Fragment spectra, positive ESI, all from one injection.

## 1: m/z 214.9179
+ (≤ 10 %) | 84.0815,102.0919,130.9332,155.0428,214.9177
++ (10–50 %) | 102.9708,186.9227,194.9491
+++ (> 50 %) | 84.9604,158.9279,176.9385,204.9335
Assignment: Reads as inorganic or metal-containing ion. Confidence 0.80. Elutes at 0.3 min.

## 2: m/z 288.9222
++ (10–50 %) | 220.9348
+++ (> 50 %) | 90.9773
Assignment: Reads as inorganic or metal-containing ion. Confidence 0.65. Elutes at 0.3 min.

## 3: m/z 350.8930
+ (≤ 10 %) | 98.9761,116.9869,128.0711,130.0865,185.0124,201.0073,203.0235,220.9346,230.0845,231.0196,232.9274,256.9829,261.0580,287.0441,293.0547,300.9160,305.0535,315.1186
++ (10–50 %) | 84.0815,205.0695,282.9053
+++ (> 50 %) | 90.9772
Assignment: Reads as inorganic or metal-containing ion. This scan alone may not settle the call. Confidence 0.78. Elutes at 0.3 min.

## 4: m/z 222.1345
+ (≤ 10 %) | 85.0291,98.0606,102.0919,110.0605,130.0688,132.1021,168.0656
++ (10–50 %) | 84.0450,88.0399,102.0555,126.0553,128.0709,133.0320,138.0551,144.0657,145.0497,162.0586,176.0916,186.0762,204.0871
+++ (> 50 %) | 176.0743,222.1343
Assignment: Best ion formula, uncertain: C9H20NO5+. This spectrum alone may not be enough to confirm it. Elutes at 0.4 min.

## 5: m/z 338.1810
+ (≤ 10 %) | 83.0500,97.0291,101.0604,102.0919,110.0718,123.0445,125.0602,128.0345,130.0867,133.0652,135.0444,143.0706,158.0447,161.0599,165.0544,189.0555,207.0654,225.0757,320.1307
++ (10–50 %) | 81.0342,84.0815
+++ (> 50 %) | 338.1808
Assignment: Small ions: 143.0706 C7H11O3+, 130.0867 C6H12NO2+, 128.0345 C5H6NO3+, 125.0602 C7H9O2+, 123.0445 C7H7O2+, 110.0718 C5H8N3+, 102.0919 C5H12NO+, 101.0604 C5H9O2+, 97.0291 C5H5O2+, 84.0815 C5H10N+, 83.0500 C5H7O+, 81.0342 C5H5O+. Commonly read as 110.0718 (histidine immonium), 84.0815 (lysine or pipecolate immonium), though other structures fit. Elutes at 0.4 min.

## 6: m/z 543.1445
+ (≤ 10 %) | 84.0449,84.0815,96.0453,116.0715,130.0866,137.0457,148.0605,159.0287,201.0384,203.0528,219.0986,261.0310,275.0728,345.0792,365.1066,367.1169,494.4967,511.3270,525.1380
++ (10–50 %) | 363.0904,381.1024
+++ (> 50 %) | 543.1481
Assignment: Small ions: 130.0866 C6H12NO2+, 116.0715 C5H10NO2+, 96.0453 C5H6NO+, 84.0815 C5H10N+, 84.0449 C4H6NO+. Commonly read as 84.0815 (lysine or pipecolate immonium), though other structures fit. Elutes at 0.4 min.

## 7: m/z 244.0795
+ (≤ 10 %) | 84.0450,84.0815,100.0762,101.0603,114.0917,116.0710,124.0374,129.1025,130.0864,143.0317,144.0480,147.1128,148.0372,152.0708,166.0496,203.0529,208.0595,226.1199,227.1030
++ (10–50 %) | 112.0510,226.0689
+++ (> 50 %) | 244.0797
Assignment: Likely formula C8H15NO6 ([M+Na]+, ion C8H15NNaO6+). Class: Organooxygen compounds. Confidence 0.98. Elutes at 0.4 min.
Peak formulas, by exact mass: 84.0815 C5H10N+ | 100.0762 C5H10NO+ | 101.0603 C5H9O2+ | 114.0917 C6H12NO+ | 116.0710 C5H10NO2+ | 124.0374 C4H7NNaO2+ | 130.0864 C6H12NO2+ | 143.0317 C4H8NaO4+ | 152.0708 C8H10NO2+ (H5NaO4 lost) | 166.0496 C8H8NO3+ (H7NaO3 lost) | 203.0529 C6H12NaO6+ (C2H3N lost) | 226.0689 C8H13NNaO5+ (H2O lost) | 244.0797 C8H15NNaO6+ precursor
Candidates for C8H15NO6 [M+Na]+, with the chance of each: N-Acetyl-D-Mannosamine, CC(=O)NC(C=O)C(O)C(O)C(O)CO, p=29% | N-acetylglucosamine, CC(=O)NC1C(O)OC(CO)C(O)C1O, p=8% | other, p=63%

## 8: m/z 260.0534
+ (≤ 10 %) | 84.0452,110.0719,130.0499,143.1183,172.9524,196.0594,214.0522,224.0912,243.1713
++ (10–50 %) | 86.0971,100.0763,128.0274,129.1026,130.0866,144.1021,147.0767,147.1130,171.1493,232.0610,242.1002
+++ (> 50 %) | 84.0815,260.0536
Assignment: Best ion formula, uncertain: C6H15NO8P+. This spectrum alone may not be enough to confirm it. Elutes at 0.4 min.

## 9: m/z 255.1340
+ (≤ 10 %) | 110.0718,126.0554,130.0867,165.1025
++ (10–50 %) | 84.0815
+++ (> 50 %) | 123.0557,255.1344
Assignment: Best ion formula, uncertain: C12H19N2O4+. Another ion of the same compound would help confirm this. Confidence 0.66. Elutes at 0.4 min.
Peak formulas, by exact mass: 84.0815 C5H10N+ | 123.0557 C6H7N2O+ | 126.0554 C6H8NO2+ | 130.0867 C6H12NO2+ | 165.1025 C9H13N2O+ (C3H6O3 lost) | 255.1344 C12H19N2O4+ precursor

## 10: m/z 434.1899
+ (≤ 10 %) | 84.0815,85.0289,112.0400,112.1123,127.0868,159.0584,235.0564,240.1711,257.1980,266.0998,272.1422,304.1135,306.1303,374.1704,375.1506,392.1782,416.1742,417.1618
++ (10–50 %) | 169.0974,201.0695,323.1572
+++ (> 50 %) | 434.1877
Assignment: Losses from the precursor: C2H4O2 to 374.1704. Small ions: 127.0868 C6H11N2O+, 112.1123 C7H14N+, 112.0400 C5H6NO2+, 85.0289 C4H5O2+, 84.0815 C5H10N+. Commonly read as 84.0815 (lysine or pipecolate immonium), though other structures fit. Elutes at 0.4 min.

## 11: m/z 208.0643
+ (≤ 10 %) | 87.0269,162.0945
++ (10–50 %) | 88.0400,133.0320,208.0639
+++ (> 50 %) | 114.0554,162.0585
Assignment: Tentatively 2-(carboxymethylamino)-4-methylsulfanylbutanoic acid, CSCCC(NCC(=O)O)C(=O)O (C7H13NO4S, [M+H]+). Confidence 0.60. Elutes at 0.4 min.
Peak formulas, by exact mass: 87.0269 C4H7S+ | 88.0400 C3H6NO2+ | 114.0554 C5H8NO2+ (C2H6O2S lost) | 133.0320 C5H9O2S+ (C2H5NO2 lost) | 162.0585 C6H12NO2S+ (CH2O2 lost) | 208.0639 C7H14NO4S+ precursor
Candidates for C7H13NO4S [M+H]+, with the chance of each: 2-(carboxymethylamino)-4-methylsulfanylbutanoic acid, CSCCC(NCC(=O)O)C(=O)O, p=60% | other, p=40%

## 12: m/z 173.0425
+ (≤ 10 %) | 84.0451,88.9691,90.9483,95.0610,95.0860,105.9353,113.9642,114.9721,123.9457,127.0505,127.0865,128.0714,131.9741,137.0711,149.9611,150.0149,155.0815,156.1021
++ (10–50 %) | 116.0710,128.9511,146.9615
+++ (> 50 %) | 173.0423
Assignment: Small ions: 127.0505 C5H7N2O2+. Elutes at 0.4 min.

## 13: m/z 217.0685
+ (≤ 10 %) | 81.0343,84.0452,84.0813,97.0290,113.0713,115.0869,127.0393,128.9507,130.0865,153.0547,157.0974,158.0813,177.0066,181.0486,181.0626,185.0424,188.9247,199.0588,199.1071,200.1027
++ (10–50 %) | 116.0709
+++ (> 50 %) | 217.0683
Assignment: Losses from the precursor: H2O to 199.0588, CH4O to 185.0424. Small ions: 113.0713 C5H9N2O+, 84.0452 C4H6NO+, 81.0343 C5H5O+. Elutes at 0.4 min.

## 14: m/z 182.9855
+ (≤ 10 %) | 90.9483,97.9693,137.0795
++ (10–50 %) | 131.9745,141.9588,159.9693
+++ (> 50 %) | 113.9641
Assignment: Reads as inorganic or metal-containing ion. Confidence 0.80. Elutes at 0.5 min.

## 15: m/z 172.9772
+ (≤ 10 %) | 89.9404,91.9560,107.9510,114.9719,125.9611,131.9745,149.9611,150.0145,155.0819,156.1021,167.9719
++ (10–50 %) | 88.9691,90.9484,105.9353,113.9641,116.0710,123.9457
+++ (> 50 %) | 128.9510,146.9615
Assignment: Reads as inorganic or metal-containing ion. Confidence 0.80. Elutes at 0.5 min.

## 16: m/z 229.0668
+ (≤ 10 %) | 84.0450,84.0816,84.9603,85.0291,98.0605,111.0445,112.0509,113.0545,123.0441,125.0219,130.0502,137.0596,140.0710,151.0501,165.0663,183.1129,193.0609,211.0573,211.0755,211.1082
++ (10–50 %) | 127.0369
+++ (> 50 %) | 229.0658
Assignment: Losses from the precursor: H2O to 211.0573. Small ions: 85.0291 C4H5O2+, 84.0816 C5H10N+, 84.0450 C4H6NO+. Commonly read as 84.0816 (lysine or pipecolate immonium), 84.0450 (glutamate or glutamine fragment), though other structures fit. Elutes at 0.5 min.

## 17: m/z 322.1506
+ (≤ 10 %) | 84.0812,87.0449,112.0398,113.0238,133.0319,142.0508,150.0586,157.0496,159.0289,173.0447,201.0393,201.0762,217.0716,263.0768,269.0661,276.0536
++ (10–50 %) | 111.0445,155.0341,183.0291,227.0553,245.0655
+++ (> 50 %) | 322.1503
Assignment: Best ion formula, uncertain: C13H24NO8+. Confidence 0.75. Elutes at 0.5 min.
Peak formulas, by exact mass: 84.0812 C5H10N+ | 87.0449 C4H7O2+ | 111.0445 C6H7O2+ | 112.0398 C5H6NO2+ | 113.0238 C5H5O3+ | 142.0508 C6H8NO3+ | 155.0341 C7H7O4+ | 157.0496 C7H9O4+ | 159.0289 C6H7O5+ | 173.0447 C7H9O5+ | 201.0762 C9H13O5+ | 217.0716 C9H13O6+ | 227.0553 C10H11O6+ (C3H13NO2 lost) | 245.0655 C10H13O7+ (C3H11NO lost) | 263.0768 C10H15O8+ (C3H9N lost) | 322.1503 C13H24NO8+ precursor

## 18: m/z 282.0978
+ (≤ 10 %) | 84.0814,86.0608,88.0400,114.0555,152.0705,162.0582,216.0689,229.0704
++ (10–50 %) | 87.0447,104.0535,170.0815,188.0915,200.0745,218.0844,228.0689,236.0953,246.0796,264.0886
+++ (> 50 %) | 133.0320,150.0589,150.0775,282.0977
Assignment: Losses from the precursor: H2O to 264.0886. Small ions: 114.0555 C5H8NO2+, 88.0400 C3H6NO2+, 87.0447 C4H7O2+, 86.0608 C4H8NO+, 84.0814 C5H10N+. Elutes at 0.5 min.

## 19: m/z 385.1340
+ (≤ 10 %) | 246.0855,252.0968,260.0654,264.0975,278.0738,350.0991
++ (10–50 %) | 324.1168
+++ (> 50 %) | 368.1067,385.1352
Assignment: Formula candidates: C13H22N4NaO8+ 0.22. Elutes at 0.6 min.

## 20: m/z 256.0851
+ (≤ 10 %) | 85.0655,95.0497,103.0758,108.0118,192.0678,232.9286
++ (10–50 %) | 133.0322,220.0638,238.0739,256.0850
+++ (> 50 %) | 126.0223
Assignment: Likely CC(C)(CO)C(O)C(=O)NCCS(=O)(=O)O (C8H17NO6S, [M+H]+). Confidence 0.73. Elutes at 0.6 min.
Peak formulas, by exact mass: 95.0497 C6H7O+ | 108.0118 C2H6NO2S+ | 126.0223 C2H8NO3S+ | 133.0322 C5H9O2S+ | 220.0638 C8H14NO4S+ (2 H2O lost) | 256.0850 C8H18NO6S+ precursor
Candidates for C8H17NO6S [M+H]+, with the chance of each: CC(C)(CO)C(O)C(=O)NCCS(=O)(=O)O, p=73% | other, p=27%

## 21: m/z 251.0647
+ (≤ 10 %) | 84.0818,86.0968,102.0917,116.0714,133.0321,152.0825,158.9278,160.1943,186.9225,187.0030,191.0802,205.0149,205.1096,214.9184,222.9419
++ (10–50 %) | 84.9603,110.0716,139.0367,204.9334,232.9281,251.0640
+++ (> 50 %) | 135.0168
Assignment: Tentatively deoxyuridine, O=c1ccn(C2CC(O)C(CO)O2)c(=O)[nH]1 (C9H12N2O5, [M+Na]+). Class: Pyrimidine nucleosides. Confidence 0.50. Elutes at 0.6 min.
Peak formulas, by exact mass: 84.0818 C5H10N+ | 116.0714 C5H10NO2+ | 135.0168 C4H4N2NaO2+ | 139.0367 C5H8NaO3+ | 251.0640 C9H12N2NaO5+ precursor
Candidates for C9H12N2O5 [M+Na]+, with the chance of each: deoxyuridine, O=c1ccn(C2CC(O)C(CO)O2)c(=O)[nH]1, p=50% | other, p=50%

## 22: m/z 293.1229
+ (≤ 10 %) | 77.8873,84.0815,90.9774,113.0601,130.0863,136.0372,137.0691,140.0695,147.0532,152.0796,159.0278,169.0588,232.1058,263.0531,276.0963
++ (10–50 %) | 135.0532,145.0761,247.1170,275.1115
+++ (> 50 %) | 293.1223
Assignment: Likely formula C11H18N4O4 ([M+Na]+, ion C11H18N4NaO4+). This scan alone may not settle the call. Confidence 0.86. Elutes at 0.7 min.
Peak formulas, by exact mass: 84.0815 C5H10N+ | 113.0601 C6H9O2+ | 130.0863 C6H12NO2+ | 135.0532 C5H8N2NaO+ | 136.0372 C5H7NNaO2+ | 137.0691 C5H10N2NaO+ | 145.0761 C9H9N2+ | 147.0532 C6H8N2NaO+ | 152.0796 C5H11N3NaO+ | 159.0278 C5H4N4NaO+ | 169.0588 C5H10N2NaO3+ | 232.1058 C10H15N3NaO2+ (CH3NO2 lost) | 247.1170 C10H16N4NaO2+ (CH2O2 lost) | 275.1115 C11H16N4NaO3+ (H2O lost) | 276.0963 C11H15N3NaO4+ (NH3 lost) | 293.1223 C11H18N4NaO4+ precursor

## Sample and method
Source: Mus musculus
Instrument: Q Exactive
Sample metadata: material: feces; health: healthy; method: C18 reverse phase, positive ESI, Q Exactive; extract: methanol-water (4:1)
Title: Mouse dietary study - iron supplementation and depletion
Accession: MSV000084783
